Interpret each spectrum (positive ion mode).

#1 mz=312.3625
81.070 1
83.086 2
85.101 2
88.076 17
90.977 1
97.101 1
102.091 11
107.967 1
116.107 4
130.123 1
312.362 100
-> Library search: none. Formula: undetermined. Fragments with one fitting formula: 102.091 C5H12NO+, 97.101 C7H13+, 88.076 C4H10NO+, 85.101 C6H13+, 83.086 C6H11+, 81.070 C6H9+. Retention 745 s.

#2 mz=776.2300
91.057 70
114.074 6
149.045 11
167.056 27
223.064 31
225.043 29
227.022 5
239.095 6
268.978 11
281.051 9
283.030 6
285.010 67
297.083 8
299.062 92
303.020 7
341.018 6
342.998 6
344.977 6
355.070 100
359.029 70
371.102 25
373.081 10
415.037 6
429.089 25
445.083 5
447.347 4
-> Reads as siloxane background ion. Retention 759 s.

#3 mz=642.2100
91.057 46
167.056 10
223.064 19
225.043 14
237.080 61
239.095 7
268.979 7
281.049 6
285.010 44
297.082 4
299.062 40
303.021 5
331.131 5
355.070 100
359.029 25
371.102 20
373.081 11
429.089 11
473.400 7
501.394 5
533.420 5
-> Reads as siloxane background ion. Retention 743 s.

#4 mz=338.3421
79.054 8 C6H7+
81.070 41 C6H9+
83.086 66 C6H11+
85.101 17 C6H13+
86.060 10 C4H8NO+
93.070 17 C7H9+
95.086 44 C7H11+
97.065 19 C6H9O+
97.101 67 C7H13+
100.076 21 C5H10NO+
107.086 19 C8H11+
109.101 31 C8H13+
111.081 20 C7H11O+
111.117 33 C8H15+
114.091 22 C6H12NO+
121.101 30 C9H13+
123.117 17 C9H15+
125.096 14 C8H13O+
125.133 10 C9H17+
128.107 14 C7H14NO+
135.117 36 C10H15+
137.133 8 C10H17+
139.112 11 C9H15O+ (C13H29N lost)
142.123 9 C8H16NO+ (C14H28 lost)
149.133 26 C11H17+ (C11H27NO lost)
153.128 7 C10H17O+ (C12H27N lost)
156.139 6 C9H18NO+ (C13H26 lost)
163.148 15 C12H19+ (C10H25NO lost)
170.154 5 C10H20NO+ (C12H24 lost)
177.164 9 C13H21+ (C9H23NO lost)
184.170 5 C11H22NO+ (C11H22 lost)
191.180 5
205.196 5
303.304 37 C22H39+ (H2O + NH3 lost)
321.315 43 C22H41O+ (NH3 lost)
338.342 100 precursor
-> C22H44NO+; most likely C22H43NO as [M+H]+. No structure assigned. Retention 743 s.

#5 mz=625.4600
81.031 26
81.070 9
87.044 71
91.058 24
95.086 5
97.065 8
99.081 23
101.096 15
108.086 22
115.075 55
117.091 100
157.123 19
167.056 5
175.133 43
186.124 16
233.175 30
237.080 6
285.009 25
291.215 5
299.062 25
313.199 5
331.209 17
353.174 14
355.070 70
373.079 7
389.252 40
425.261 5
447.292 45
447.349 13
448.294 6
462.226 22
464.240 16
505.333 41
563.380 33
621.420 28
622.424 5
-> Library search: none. Formula: undetermined. Fragments with one fitting formula: 167.056 C6H7N4O2+, 157.123 C9H17O2+, 117.091 C6H13O2+, 115.075 C6H11O2+, 101.096 C6H13O+, 99.081 C6H11O+, 97.065 C6H9O+, 95.086 C7H11+, 87.044 C4H7O2+, 81.070 C6H9+. Retention 740 s.

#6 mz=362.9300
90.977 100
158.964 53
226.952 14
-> Likely salt cluster ion: C2H9O10SNa6+. Retention 751 s.

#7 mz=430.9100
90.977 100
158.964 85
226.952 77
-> Reads as inorganic or metal-containing ion. Retention 754 s.

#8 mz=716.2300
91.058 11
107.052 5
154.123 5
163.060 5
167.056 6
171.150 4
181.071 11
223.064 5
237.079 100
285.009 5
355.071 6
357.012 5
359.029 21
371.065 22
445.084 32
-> Reads as siloxane background ion. This scan alone may not settle the call. Retention 750 s.

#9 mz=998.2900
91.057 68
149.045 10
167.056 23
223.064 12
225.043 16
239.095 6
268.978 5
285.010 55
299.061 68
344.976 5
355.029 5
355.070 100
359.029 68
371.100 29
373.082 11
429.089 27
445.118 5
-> Reads as siloxane background ion. Retention 740 s.

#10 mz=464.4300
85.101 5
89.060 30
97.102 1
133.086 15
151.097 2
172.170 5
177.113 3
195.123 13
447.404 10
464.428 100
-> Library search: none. Formula: undetermined. Precursor loses NH3 to 447.404. Fragments with one fitting formula: 172.170 C10H22NO+, 151.097 C6H15O4+, 133.086 C6H13O3+, 89.060 C4H9O2+, 85.101 C6H13+. Possible markers: 133.086 (polyethylene glycol unit), 89.060 (polyethylene glycol unit). Retention 758 s.

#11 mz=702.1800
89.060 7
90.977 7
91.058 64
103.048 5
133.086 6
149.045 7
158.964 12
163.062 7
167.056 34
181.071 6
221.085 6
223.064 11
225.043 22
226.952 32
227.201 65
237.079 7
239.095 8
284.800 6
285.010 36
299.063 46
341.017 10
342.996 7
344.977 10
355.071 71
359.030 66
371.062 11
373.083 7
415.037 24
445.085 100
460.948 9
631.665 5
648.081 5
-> Reads as siloxane background ion. Retention 750 s.

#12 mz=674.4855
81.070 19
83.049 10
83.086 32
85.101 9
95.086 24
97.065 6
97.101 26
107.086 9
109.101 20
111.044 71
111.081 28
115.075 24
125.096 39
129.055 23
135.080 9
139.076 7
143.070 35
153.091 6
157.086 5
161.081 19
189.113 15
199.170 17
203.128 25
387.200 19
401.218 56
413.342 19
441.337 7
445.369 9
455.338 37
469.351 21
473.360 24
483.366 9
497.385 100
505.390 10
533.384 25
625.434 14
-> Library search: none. Ranked ion formulas (unconfirmed): C33H70N3NaO7P+ (96% of fragment height). Fragments with one fitting formula: 161.081 C7H13O4+, 157.086 C8H13O3+, 143.070 C7H11O3+, 135.080 C9H11O+, 129.055 C6H9O3+, 125.096 C8H13O+, 115.075 C6H11O2+, 111.081 C7H11O+, 111.044 C6H7O2+, 109.101 C8H13+, 107.086 C8H11+, 97.101 C7H13+, 97.065 C6H9O+, 95.086 C7H11+, 85.101 C6H13+, 83.086 C6H11+, 83.049 C5H7O+, 81.070 C6H9+. Retention 742 s.

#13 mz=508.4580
85.101 18 C6H13+
89.060 100
97.101 5 C7H13+
133.086 51
177.113 10
239.149 19 C10H23O6+
491.430 14
-> Tentatively 2-[2-[2-[2-(2-octadecoxyethoxy)ethoxy]ethoxy]ethoxy]ethanol, CCCCCCCCCCCCCCCCCCOCCOCCOCCOCCOCCO or a related isomer (C28H58O6, [M+NH4]+). Class: Organooxygen compounds. Retention 757 s.
Ranked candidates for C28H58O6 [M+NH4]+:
59% 2-[2-[2-[2-(2-octadecoxyethoxy)ethoxy]ethoxy]ethoxy]ethanol, CCCCCCCCCCCCCCCCCCOCCOCCOCCOCCOCCO
41% something else

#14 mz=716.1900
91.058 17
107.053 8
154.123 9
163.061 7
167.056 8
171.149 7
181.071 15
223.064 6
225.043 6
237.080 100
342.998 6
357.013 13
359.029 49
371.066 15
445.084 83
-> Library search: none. Formula: undetermined. Fragments with one fitting formula: 171.149 C9H19N2O+, 163.061 C6H11O5+, 154.123 C9H16NO+. Retention 751 s.

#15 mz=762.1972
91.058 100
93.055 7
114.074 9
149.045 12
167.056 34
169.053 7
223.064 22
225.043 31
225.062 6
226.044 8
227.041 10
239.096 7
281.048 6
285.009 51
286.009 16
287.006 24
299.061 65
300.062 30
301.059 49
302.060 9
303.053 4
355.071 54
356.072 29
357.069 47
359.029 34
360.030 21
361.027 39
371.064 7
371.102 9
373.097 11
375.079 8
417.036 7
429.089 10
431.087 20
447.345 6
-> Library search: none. Formula: undetermined. Fragments with one fitting formula: 149.045 C5H9O5+, 93.055 C3H9O3+. Retention 763 s.

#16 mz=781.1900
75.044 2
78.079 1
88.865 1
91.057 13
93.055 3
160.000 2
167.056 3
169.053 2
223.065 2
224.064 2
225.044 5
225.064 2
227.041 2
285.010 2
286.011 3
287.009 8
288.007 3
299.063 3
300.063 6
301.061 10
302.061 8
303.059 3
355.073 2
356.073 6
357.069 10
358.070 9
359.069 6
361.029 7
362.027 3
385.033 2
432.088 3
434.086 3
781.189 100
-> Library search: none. Formula: undetermined. Fragments with one fitting formula: 93.055 C3H9O3+, 75.044 C3H7O2+. Retention 759 s.

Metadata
Source given for the study: environmental samples
MS platform: Q Exactive
Study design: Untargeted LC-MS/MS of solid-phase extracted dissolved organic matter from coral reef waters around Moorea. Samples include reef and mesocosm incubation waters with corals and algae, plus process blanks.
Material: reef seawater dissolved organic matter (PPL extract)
Setting: coral reef, Moorea
Extract: solid-phase extraction (PPL)
Project: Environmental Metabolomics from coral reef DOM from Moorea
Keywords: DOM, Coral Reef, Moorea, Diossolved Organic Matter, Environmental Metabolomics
